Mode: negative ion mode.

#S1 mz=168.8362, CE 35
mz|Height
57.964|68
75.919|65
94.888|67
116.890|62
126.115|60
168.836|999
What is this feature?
Reads as inorganic or metal-containing ion. Confidence 0.65. Retention 12.0 min.

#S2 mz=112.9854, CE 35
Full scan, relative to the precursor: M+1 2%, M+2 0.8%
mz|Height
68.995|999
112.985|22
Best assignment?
[M-H]- of C2HF3O2, probably Trifluoroacetic acid, O=C(O)C(F)(F)F. Likely class: Carboxylic acids and derivatives. This scan alone may not settle the call. Confidence 0.77. Retention 12.0 min.
Fragment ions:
m/z 68.995 CF3- (CO2 lost)
m/z 112.985 C2F3O2- (precursor)
Structure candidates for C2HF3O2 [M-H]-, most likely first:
Trifluoroacetic acid, O=C(O)C(F)(F)F: 77%
something else: 23%

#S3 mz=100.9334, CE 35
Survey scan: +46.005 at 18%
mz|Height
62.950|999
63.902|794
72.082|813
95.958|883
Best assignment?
Reads as inorganic or metal-containing ion. Confidence 0.65. Retention 12.0 min.

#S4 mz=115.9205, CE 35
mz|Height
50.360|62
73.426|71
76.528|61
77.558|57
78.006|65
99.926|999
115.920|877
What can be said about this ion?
Reads as inorganic or metal-containing ion. This scan alone may not settle the call. Confidence 0.78. Retention 12.0 min.

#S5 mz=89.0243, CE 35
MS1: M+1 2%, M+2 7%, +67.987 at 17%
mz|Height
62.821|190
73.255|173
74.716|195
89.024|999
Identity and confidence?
Tentative composition C3H5O3-. May be an in-source fragment. Retention 12.0 min.

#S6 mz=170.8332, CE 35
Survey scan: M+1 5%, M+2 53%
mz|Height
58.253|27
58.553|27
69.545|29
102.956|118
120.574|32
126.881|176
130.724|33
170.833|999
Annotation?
Reads as inorganic or metal-containing ion. This scan alone may not settle the call. Confidence 0.78. Retention 12.0 min.

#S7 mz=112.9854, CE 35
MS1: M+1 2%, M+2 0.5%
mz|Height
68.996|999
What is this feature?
[M-H]- of C2HF3O2, probably Trifluoroacetic acid, O=C(O)C(F)(F)F. Likely class: Carboxylic acids and derivatives. This scan alone may not settle the call. Confidence 0.77. Retention 11.9 min.
Fragment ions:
m/z 68.996 CF3- (CO2 lost)
Structure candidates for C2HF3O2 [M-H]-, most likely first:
Trifluoroacetic acid, O=C(O)C(F)(F)F: 77%
something else: 23%

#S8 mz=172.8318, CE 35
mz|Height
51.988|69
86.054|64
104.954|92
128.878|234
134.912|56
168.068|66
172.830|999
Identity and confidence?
Reads as inorganic or metal-containing ion. Confidence 0.65. Retention 12.0 min.

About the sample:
Sample origin: Vibrio cholerae
Mass spectrometer: Thermo Fusion Orbitrap
Run details: genotype: wild type; material: bacterial cells; method: rp neg; strain: N16961 background; sample source: Bacterial origin
Project: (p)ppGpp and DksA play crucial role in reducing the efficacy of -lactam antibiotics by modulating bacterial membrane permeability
